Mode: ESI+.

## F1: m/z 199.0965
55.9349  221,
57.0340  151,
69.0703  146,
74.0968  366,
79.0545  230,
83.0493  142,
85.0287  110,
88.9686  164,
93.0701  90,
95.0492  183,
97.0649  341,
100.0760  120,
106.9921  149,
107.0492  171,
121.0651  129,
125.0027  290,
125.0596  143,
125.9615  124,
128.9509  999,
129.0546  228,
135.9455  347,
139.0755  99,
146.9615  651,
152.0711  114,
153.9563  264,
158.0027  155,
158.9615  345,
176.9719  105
Ion formula C10H15O4+; adduct and structure open. A better scan would help confirm this. Much of the strong signal is not assigned to this ion. Retention time: 1.5 min.

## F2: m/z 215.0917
67.0546  83 [C5H7+],
71.0496  81 [C4H7O+],
75.0444  219 [C3H7O2+],
81.0703  186 [C6H9+],
84.9599  144,
95.0492  192 [C6H7O+],
95.0855  222 [C7H11+],
97.0650  61 [C6H9O+],
102.9703  69,
113.0595  94 [C6H9O2+],
123.0443  245 [C7H7O2+ loss of C3H8O3],
123.0806  172 [C8H11O+ loss of C2H4O4],
140.0473  108 [C7H8O3+•],
141.0547  164 [C7H9O3+ loss of C3H6O2],
153.0548  59 [C8H9O3+ loss of C2H6O2],
154.1228  56,
155.0704  999 [C8H11O3+ loss of C2H4O2],
169.0499  108 [C8H9O4+ loss of C2H6O],
176.9383  114,
183.0654  815 [C9H11O4+ loss of CH4O],
184.0731  109 [C9H12O4+•],
197.1171  54,
204.9339  84,
215.0915  169 [precursor]
Likely formula C10H14O5 ([M+H]+, ion C10H15O5+). Retention time: 1.5 min.
Chance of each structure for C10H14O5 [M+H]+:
- 2,4,4,5-tetramethoxycyclohexa-2,5-dien-1-one, COC1=CC(OC)(OC)C(OC)=CC1=O, p=0.07
- 2,3,4,4-tetramethoxycyclohexa-2,5-dien-1-one, COC1=C(OC)C(OC)(OC)C=CC1=O, p=0.04
- other, p=0.89

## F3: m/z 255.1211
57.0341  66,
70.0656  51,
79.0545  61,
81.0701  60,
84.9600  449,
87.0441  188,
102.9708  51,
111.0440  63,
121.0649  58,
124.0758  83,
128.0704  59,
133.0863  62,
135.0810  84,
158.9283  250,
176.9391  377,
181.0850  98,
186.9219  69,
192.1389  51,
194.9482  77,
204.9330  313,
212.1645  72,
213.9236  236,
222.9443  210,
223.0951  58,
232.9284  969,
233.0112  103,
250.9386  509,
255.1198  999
Reads as inorganic or metal-containing ion. Retention time: 1.5 min.

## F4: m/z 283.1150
57.0338  18 [C3H5O+],
62.0828  17,
73.0290  22 [C3H5O2+],
79.0546  25 [C6H7+],
81.0701  20 [C6H9+],
83.0492  27 [C5H7O+],
83.8757  18,
87.0440  26 [C4H7O2+],
89.0598  413 [C4H9O2+],
95.0487  22 [C6H7O+],
121.0648  20 [C8H9O+],
133.0864  241 [C6H13O3+],
163.0762  27 [C10H11O2+],
163.1122  45 [C11H15O+],
167.0704  31 [C9H11O3+],
177.1125  24 [C8H17O4+],
191.1427  20,
192.9719  22,
239.1487  34,
249.9161  20,
251.0881  22 [C11H16NaO5+ loss of CH4O],
265.1051  31 [C12H18NaO5+ loss of H2O],
283.1152  999 [precursor]
Best ion formula, uncertain: C12H20NaO6+. Retention time: 1.5 min.

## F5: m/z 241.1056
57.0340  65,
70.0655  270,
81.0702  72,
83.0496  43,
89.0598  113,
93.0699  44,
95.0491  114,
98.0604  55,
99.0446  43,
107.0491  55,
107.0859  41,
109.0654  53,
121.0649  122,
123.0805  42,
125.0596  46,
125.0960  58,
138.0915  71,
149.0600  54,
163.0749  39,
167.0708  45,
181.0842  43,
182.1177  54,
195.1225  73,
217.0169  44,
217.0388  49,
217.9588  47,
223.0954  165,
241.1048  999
Neutral losses: H2O to 223.0954, C2H4O2 to 181.0842, C6H10O4 to 95.0491. Small ions: 107.0859 C8H11+, 99.0446 C5H7O2+, 98.0604 C5H8NO+, 93.0699 C7H9+, 89.0598 C4H9O2+, 83.0496 C5H7O+, 81.0702 C6H9+, 70.0655 C4H8N+, 57.0340 C3H5O+. Commonly read as 89.0598 (polyethylene glycol unit), 70.0655 (proline immonium), though other structures fit. Retention time: 1.5 min.

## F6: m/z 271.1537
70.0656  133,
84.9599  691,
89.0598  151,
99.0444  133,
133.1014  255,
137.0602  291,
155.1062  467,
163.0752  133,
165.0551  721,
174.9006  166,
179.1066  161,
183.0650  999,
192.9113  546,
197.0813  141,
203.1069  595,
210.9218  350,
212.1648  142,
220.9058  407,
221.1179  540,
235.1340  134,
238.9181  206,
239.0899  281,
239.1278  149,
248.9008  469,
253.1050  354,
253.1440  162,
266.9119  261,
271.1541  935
Neutral losses: H2O to 253.1440, CH4O to 239.1278, 2 H2O to 235.1340. Small ions: 133.1014 C10H13+, 99.0444 C5H7O2+, 89.0598 C4H9O2+, 70.0656 C4H8N+. Commonly read as 89.0598 (polyethylene glycol unit), though other structures fit. Retention time: 1.5 min.

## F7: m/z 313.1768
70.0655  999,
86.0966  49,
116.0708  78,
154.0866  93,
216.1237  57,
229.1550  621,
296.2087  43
Ranked ion formulas (unconfirmed): C15H25N2O5+, score 0.10. Small ions: 154.0866 C8H12NO2+, 116.0708 C5H10NO2+, 70.0655 C4H8N+. Commonly read as 70.0655 (proline immonium), though other structures fit. Retention time: 1.6 min.

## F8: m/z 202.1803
57.0704  127 [C4H9+],
62.0605  999 [C2H8NO+],
67.0547  43 [C5H7+],
69.0342  53 [C4H5O+],
81.0701  153 [C6H9+],
83.0493  82 [C5H7O+],
85.0653  68 [C5H9O+],
86.0968  50 [C5H12N+],
95.0859  65 [C7H11+],
102.0916  115 [C5H12NO+],
111.0442  173,
123.1169  208 [C9H15+ loss of C2H9NO2],
124.0761  47,
125.0605  47,
146.1182  66 [C7H16NO2+ loss of C4H8],
156.1393  60 [C9H18NO+ loss of C2H6O],
202.1803  368 [precursor]
Likely 4-Hydroxy-1-(2-hydroxyethyl)-2,2,6,6-tetramethylpiperidine, CC1(C)CC(O)CC(C)(C)N1CCO (C11H23NO2, [M+H]+). Retention time: 1.6 min.
Chance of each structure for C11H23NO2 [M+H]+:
- 4-Hydroxy-1-(2-hydroxyethyl)-2,2,6,6-tetramethylpiperidine, CC1(C)CC(O)CC(C)(C)N1CCO, p=0.81
- other, p=0.19

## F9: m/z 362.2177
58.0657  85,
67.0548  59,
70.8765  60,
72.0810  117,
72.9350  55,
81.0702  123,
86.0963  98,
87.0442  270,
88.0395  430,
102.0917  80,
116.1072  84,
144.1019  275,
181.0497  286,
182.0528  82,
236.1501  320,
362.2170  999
Small ions: 102.0917 C5H12NO+, 88.0395 C3H6NO2+, 87.0442 C4H7O2+, 86.0963 C5H12N+, 81.0702 C6H9+, 72.0810 C4H10N+, 67.0548 C5H7+, 58.0657 C3H8N+. Commonly read as 86.0963 (leucine or isoleucine immonium), though other structures fit. Retention time: 1.6 min.

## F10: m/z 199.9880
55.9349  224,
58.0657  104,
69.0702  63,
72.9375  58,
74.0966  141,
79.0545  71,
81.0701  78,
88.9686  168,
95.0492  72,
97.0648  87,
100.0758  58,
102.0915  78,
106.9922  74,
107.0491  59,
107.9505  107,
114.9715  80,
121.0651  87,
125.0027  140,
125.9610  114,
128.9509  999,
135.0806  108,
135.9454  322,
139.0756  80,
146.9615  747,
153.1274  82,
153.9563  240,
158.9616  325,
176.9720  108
Reads as inorganic or metal-containing ion. Retention time: 1.6 min.

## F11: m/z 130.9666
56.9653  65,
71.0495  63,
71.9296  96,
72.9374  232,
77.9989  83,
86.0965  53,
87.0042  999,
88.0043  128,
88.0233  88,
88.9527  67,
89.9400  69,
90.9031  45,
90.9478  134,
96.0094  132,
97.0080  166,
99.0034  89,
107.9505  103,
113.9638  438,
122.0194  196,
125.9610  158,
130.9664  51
Probably not a sample metabolite as such: iron adduct ion, FeC2H5NO2+. Retention time: 1.6 min.

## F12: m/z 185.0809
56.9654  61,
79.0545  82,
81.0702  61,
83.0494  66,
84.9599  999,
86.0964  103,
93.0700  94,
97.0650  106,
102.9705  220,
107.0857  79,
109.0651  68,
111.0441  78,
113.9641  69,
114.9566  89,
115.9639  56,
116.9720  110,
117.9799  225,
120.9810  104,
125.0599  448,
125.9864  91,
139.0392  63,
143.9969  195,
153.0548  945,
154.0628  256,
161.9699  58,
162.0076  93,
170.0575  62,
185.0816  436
Neutral losses: CH4O to 153.0548, C2H4O2 to 125.0599. Small ions: 109.0651 C7H9O+, 107.0857 C8H11+, 93.0700 C7H9+, 81.0702 C6H9+, 79.0545 C6H7+. Retention time: 1.6 min.

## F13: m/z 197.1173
73.0287  176 [C3H5O2+],
81.0701  110 [C6H9+],
91.0543  49 [C7H7+],
93.0701  64 [C7H9+],
95.0492  984 [C6H7O+],
95.0857  62 [C7H11+],
97.0649  46 [C6H9O+],
99.0442  54 [C5H7O2+ loss of C6H10O],
109.0648  54 [C7H9O+ loss of C4H8O2],
109.1014  100 [C8H13+ loss of C3H4O3],
119.0856  116 [C9H11+ loss of C2H6O3],
125.0598  147 [C7H9O2+ loss of C4H8O],
133.1012  191 [C10H13+ loss of CH2O2 + H2O],
137.0600  82 [C8H9O2+ loss of C3H8O],
137.0962  137 [C9H13O+ loss of C2H4O2],
139.0757  54 [C8H11O2+ loss of C3H6O],
141.0548  999 [C7H9O3+ loss of C4H8],
151.0392  493,
179.0705  179,
179.1067  161 [C11H15O2+ loss of H2O],
197.1160  103 [precursor]
Likely formula C11H16O3 ([M+H]+, ion C11H17O3+). Retention time: 1.6 min.
Chance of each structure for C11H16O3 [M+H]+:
- Loliolide, CC1(C)CC(O)CC2(C)OC(=O)C=C12, p=0.13
- other, p=0.87

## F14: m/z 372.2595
70.0655  311,
72.0810  249,
73.0288  65 [C3H5O2+],
86.0967  243,
87.0443  42 [C4H7O2+],
89.0598  999 [C4H9O2+],
133.0860  910 [C6H13O3+],
177.1119  261 [C8H17O4+],
215.1393  270,
268.2574  42,
283.1747  50 [C12H27O7+ loss of C4H11NO],
327.2016  783 [C14H31O8+ loss of C2H7N],
372.2599  48 [precursor]
Best ion formula, uncertain: C16H38NO8+. Class: Organooxygen compounds. Retention time: 1.6 min.

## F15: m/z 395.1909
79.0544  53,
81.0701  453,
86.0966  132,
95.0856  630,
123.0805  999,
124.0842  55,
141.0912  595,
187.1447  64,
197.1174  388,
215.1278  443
Neutral losses: C6H12O6 to 215.1278. Small ions: 95.0856 C7H11+, 86.0966 C5H12N+, 81.0701 C6H9+, 79.0544 C6H7+. Retention time: 1.6 min.

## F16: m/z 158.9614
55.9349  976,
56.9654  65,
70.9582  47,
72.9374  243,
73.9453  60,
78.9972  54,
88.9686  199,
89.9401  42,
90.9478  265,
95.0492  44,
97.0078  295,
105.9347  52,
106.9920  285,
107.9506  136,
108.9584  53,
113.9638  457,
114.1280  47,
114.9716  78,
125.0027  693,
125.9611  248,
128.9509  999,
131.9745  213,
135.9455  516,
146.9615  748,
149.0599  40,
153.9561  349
Reads as inorganic or metal-containing ion. Retention time: 1.6 min.

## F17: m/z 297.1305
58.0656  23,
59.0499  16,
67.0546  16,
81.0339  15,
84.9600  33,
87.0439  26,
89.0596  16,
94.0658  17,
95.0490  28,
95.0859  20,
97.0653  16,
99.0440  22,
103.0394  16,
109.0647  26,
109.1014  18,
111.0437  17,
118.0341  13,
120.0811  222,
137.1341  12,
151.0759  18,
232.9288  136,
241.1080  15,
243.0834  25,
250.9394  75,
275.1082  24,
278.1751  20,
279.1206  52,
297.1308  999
Neutral losses: H2O to 279.1206. Small ions: 120.0811 C8H10N+, 109.1014 C8H13+, 103.0394 C4H7O3+, 97.0653 C6H9O+, 95.0859 C7H11+, 94.0658 C6H8N+, 89.0596 C4H9O2+, 87.0439 C4H7O2+, 81.0339 C5H5O+, 67.0546 C5H7+, 59.0499 C3H7O+, 58.0656 C3H8N+. Commonly read as 120.0811 (phenylalanine immonium), though other structures fit. Retention time: 1.6 min.

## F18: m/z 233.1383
55.0547  113 [C4H7+],
67.0546  118 [C5H7+],
79.0545  135 [C6H7+],
81.0701  677 [C6H9+],
83.0493  91 [C5H7O+],
84.9598  104,
91.0543  135 [C7H7+],
95.0494  87 [C6H7O+],
95.0856  931 [C7H11+],
97.0649  184 [C6H9O+],
101.0598  386 [C5H9O2+],
105.0699  81 [C8H9+],
111.0442  347 [C6H7O2+],
115.0755  172 [C6H11O2+],
119.0858  178 [C9H11+],
123.0806  726 [C8H11O+],
129.0548  999 [C6H9O3+],
137.0965  185 [C9H13O+ loss of C2H8O4],
141.0549  218,
141.0912  192 [C8H13O2+ loss of C3H8O3],
143.0705  94 [C7H11O3+ loss of C4H10O2],
147.0658  86 [C6H11O4+ loss of C5H10O],
147.0802  150 [C10H11O+ loss of CH10O4],
161.0811  110 [C7H13O4+ loss of C4H8O],
165.0909  113 [C10H13O2+ loss of CH8O3],
197.1176  169 [C11H17O3+ loss of 2 H2O],
199.0968  118 [C10H15O4+ loss of CH6O],
210.9504  81
Best ion formula, uncertain: C11H21O5+. Retention time: 1.7 min.

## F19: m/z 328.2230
70.0655  830 [C4H8N+],
72.0811  71 [C4H10N+],
86.0966  237 [C5H12N+],
89.0598  304,
116.0708  91 [C5H10NO2+],
133.0860  149,
169.1338  41 [C9H17N2O+],
183.1495  95 [C10H19N2O+],
185.1647  41 [C10H21N2O+],
211.1446  95 [C11H19N2O2+],
215.1395  999 [C10H19N2O3+],
216.1436  47,
229.1548  166 [C11H21N2O3+ loss of C5H9NO],
328.2234  124 [precursor]
Tentatively Ile-Pro-Val, CCC(C)C(N)C(=O)N1CCCC1C(=O)NC(C(=O)O)C(C)C or a related isomer (C16H29N3O4, [M+H]+). Retention time: 1.7 min.
Chance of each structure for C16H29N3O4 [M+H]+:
- Diprotin B, CC(C)CC(NC(=O)C1CCCN1C(=O)C(N)C(C)C)C(=O)O, p=0.18
- CCC(C)C(NC(=O)C1CCCN1C(=O)C(N)C(C)C)C(=O)O, p=0.12
- Ile-Pro-Val, CCC(C)C(N)C(=O)N1CCCC1C(=O)NC(C(=O)O)C(C)C, p=0.11
- Leu-Pro-Val, CC(C)CC(N)C(=O)N1CCCC1C(=O)NC(C(=O)O)C(C)C, p=0.04
- other, p=0.55

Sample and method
Source given for the study: environmental samples
Instrument: Q Exactive
Study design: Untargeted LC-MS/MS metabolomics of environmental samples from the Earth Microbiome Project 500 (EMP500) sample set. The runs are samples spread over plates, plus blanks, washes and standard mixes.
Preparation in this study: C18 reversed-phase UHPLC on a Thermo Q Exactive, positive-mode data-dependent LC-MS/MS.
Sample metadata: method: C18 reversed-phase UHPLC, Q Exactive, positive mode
Study: EMP 500 Metabolomics
Tags: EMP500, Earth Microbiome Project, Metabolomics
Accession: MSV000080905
